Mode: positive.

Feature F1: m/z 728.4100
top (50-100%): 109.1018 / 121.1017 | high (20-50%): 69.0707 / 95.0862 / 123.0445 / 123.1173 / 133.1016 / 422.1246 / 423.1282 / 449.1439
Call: By mass alone: 133.1016 C10H13+, 123.1173 C9H15+, 123.0445 C7H7O2+, 109.1018 C8H13+, 95.0862 C7H11+, 69.0707 C5H9+. Elutes at 420 s.

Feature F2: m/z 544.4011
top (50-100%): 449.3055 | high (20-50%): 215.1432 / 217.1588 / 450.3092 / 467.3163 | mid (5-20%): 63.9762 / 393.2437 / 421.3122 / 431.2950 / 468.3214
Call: Not annotated. Elutes at 430 s.

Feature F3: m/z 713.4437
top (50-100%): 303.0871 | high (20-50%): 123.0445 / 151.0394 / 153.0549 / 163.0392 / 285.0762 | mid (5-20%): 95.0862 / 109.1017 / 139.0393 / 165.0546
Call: By mass alone: 153.0549 C8H9O3+, 139.0393 C7H7O3+, 123.0445 C7H7O2+, 109.1017 C8H13+, 95.0862 C7H11+. Elutes at 434 s.

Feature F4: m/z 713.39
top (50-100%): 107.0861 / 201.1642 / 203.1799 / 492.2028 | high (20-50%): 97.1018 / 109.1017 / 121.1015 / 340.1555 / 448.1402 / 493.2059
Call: By mass alone: 109.1017 C8H13+, 107.0861 C8H11+, 97.1018 C7H13+. Elutes at 416 s.

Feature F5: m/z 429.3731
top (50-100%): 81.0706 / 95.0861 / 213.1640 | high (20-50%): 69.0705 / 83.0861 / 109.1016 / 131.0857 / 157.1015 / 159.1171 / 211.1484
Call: By mass alone: 159.1171 C12H15+, 157.1015 C12H13+, 131.0857 C10H11+, 109.1016 C8H13+, 95.0861 C7H11+, 83.0861 C6H11+, 81.0706 C6H9+, 69.0705 C5H9+. Elutes at 418 s.

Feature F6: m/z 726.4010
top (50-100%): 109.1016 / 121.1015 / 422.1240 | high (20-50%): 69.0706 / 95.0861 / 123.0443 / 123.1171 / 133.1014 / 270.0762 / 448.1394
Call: By mass alone: 133.1014 C10H13+, 123.1171 C9H15+, 123.0443 C7H7O2+, 109.1016 C8H13+, 95.0861 C7H11+, 69.0706 C5H9+. Elutes at 419 s.

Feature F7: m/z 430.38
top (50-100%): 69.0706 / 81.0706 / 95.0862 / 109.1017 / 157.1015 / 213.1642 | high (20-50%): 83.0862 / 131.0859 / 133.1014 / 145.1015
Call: By mass alone: 157.1015 C12H13+, 145.1015 C11H13+, 133.1014 C10H13+, 131.0859 C10H11+, 109.1017 C8H13+, 95.0862 C7H11+, 83.0862 C6H11+, 81.0706 C6H9+, 69.0706 C5H9+. Elutes at 419 s.

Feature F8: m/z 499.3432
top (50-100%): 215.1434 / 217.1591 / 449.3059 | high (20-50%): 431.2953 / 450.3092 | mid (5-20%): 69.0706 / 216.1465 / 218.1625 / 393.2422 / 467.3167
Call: By mass alone: 69.0706 C5H9+. Elutes at 429 s.

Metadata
Sample origin: Euphorbiaceae
Instrument: Q-Exactive Plus
Preparation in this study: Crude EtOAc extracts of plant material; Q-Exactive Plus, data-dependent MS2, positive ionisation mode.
Method: Q-Exactive Plus, ddMS2, positive mode
Extract: ethyl acetate
Material: plant crude extract
Setting: New Caledonia
Project: New Caledonian Euphorbiaceae part1
